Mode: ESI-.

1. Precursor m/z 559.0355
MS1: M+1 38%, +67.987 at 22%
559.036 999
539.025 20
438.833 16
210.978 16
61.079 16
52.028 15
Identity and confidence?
Reads as inorganic or metal-containing ion. This scan alone may not settle the call. (p = 0.78). It comes off at 19.3 min.

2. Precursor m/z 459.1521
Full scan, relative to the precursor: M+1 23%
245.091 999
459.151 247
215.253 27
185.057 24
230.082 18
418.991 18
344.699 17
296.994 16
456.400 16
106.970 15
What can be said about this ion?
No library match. Candidate ion formulas, none certain: C21H23N4O8-, score 0.26. It comes off at 19.1 min.

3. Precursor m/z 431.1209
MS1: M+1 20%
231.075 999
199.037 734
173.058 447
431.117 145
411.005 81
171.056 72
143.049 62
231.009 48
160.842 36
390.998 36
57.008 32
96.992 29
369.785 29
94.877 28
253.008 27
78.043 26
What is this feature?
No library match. Candidate ion formulas, none certain: C19H19N4O8-, score 0.43. Fragments with one fitting formula: 173.058 C6H9N2O4-. It comes off at 19.2 min.

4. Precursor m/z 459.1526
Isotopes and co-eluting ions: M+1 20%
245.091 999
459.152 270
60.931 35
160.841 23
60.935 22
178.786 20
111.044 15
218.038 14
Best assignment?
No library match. Candidate ion formulas, none certain: C21H23N4O8-, score 0.36. It comes off at 19.6 min.

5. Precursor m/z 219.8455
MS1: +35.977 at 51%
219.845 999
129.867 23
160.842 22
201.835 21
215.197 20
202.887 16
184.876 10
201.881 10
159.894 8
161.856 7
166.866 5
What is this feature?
Reads as inorganic or metal-containing ion. (p = 0.80). It comes off at 19.1 min.

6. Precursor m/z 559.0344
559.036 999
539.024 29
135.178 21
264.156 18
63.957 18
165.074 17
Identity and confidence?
Reads as inorganic or metal-containing ion. This scan alone may not settle the call. (p = 0.78). It comes off at 19.1 min.

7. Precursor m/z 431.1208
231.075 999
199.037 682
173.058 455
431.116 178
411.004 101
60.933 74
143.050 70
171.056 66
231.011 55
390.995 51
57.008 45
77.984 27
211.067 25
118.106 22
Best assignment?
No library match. Candidate ion formulas, none certain: C19H19N4O8-, score 0.30. It comes off at 19.4 min.

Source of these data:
Organism: Danio rerio
Mass spectrometer: Thermo Q Exactive HF-X Orbitrap
Preparation in this study: Whole zebrafish (4 weeks) homogenized in MTBE/methanol/water; upper phase dried, reconstituted in IPA. Reversed-phase C18 UPLC, Q Exactive, positive/negative switching, data-dependent MS/MS; LipidSearch.
Study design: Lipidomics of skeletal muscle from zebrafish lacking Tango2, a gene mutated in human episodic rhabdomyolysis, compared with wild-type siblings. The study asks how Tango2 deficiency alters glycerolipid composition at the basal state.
Genotype: tango2 mutant
Material: muscle
Time: 4 weeks
Method: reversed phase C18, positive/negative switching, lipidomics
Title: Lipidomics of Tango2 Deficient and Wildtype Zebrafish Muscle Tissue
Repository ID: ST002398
